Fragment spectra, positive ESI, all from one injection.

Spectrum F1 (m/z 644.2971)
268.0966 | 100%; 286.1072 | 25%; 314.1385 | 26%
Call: Ion formula C36H42N3O8+; adduct and structure open. Another ion of the same compound would help confirm this. Estimated probability 0.93. Retention time: 392 s.
Peak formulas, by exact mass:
268.0966 = C16H14NO3+
286.1072 = C16H16NO4+
314.1385 = C18H20NO4+

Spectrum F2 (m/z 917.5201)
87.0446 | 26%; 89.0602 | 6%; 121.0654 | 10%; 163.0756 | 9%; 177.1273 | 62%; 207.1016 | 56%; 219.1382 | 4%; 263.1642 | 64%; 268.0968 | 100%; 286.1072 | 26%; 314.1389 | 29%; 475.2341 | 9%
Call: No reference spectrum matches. Formula: undetermined. By mass alone: 121.0654 C8H9O+, 89.0602 C4H9O2+, 87.0446 C4H7O2+. Retention time: 394 s.

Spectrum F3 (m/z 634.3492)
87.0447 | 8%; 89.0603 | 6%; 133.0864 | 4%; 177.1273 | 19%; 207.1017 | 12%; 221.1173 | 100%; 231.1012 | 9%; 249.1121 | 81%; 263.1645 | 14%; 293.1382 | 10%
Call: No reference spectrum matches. Formula candidates: C36H48N3O7+ 0.13. By mass alone: 89.0603 C4H9O2+, 87.0447 C4H7O2+. Retention time: 386 s.

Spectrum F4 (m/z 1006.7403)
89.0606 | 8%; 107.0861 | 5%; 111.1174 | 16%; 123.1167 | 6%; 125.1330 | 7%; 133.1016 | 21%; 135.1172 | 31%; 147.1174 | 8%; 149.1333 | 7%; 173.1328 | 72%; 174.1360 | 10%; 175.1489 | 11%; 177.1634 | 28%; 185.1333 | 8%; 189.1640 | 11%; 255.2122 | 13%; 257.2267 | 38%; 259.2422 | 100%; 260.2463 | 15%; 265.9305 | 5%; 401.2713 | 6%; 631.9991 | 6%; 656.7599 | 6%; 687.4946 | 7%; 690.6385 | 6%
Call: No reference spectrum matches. Formula: undetermined. By mass alone: 173.1328 C13H17+, 149.1333 C11H17+, 147.1174 C11H15+, 135.1172 C10H15+, 133.1016 C10H13+, 125.1330 C9H17+, 123.1167 C9H15+, 111.1174 C8H15+, 89.0606 C4H9O2+. Retention time: 391 s.

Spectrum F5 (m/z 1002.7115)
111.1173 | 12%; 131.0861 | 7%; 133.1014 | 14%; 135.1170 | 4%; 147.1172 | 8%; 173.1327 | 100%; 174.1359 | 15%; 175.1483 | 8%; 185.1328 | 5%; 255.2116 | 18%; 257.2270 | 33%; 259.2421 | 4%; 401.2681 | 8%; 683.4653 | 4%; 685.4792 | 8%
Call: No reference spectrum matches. Formula: undetermined. By mass alone: 173.1327 C13H17+, 147.1172 C11H15+, 133.1014 C10H13+, 131.0861 C10H11+, 111.1173 C8H15+. Retention time: 391 s.

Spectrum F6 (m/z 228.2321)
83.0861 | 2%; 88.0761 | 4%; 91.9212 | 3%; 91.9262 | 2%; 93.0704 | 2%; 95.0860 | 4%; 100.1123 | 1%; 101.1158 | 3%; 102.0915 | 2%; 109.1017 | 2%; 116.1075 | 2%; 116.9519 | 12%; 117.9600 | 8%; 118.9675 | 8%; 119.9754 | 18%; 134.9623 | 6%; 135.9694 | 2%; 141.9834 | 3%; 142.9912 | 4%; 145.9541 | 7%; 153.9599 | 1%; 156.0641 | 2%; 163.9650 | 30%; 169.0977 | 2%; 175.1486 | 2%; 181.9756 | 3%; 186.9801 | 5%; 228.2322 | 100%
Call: Ion formula C14H30NO+; adduct and structure open. Retention time: 384 s.

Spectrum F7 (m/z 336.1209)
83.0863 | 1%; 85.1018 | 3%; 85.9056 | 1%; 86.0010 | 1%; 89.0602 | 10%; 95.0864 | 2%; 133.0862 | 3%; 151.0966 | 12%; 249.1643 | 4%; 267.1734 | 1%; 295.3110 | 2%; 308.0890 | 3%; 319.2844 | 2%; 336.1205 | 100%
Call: Ion formula probably C18H19NNaO4+. Estimated probability 0.51. Retention time: 397 s.
Peak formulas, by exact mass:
83.0863 = C6H11+
85.1018 = C6H13+
86.0010 = C4HNNa+
95.0864 = C7H11+
308.0890 = C16H15NNaO4+ (C2H4 lost)
336.1205 = precursor

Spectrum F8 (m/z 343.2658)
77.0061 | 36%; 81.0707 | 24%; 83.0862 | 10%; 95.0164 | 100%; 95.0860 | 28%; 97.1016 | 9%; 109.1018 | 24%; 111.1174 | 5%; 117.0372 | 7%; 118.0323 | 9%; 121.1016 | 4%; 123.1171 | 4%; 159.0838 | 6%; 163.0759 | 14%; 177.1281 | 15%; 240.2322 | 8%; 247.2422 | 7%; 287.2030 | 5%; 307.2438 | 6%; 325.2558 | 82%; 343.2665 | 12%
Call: Likely formula C20H38O2S ([M+H]+, ion C20H39O2S+). Estimated probability 0.74. Retention time: 385 s.
Structure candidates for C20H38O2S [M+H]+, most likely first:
CCCCCC=CCC=CCCCCCCCCS(=O)CCO (in silico) (0.18)
something else (0.82)
Peak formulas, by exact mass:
77.0061 = C2H5OS+
81.0707 = C6H9+
83.0862 = C6H11+
95.0164 = C2H7O2S+
95.0860 = C7H11+
97.1016 = C7H13+
109.1018 = C8H13+
111.1174 = C8H15+
117.0372 = C5H9OS+
121.1016 = C9H13+
123.1171 = C9H15+
159.0838 = C8H15OS+
177.1281 = C12H17O+
247.2422 = C18H31+ (C2H8O2S lost)
325.2558 = C20H37OS+ (H2O lost)
343.2665 = precursor

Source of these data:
Acquired on: Q-Exactive
Run details: run type: pooled QC
Data set: Non-targted MS/MS Natural Product Screening of Pseudomonas strains
MassIVE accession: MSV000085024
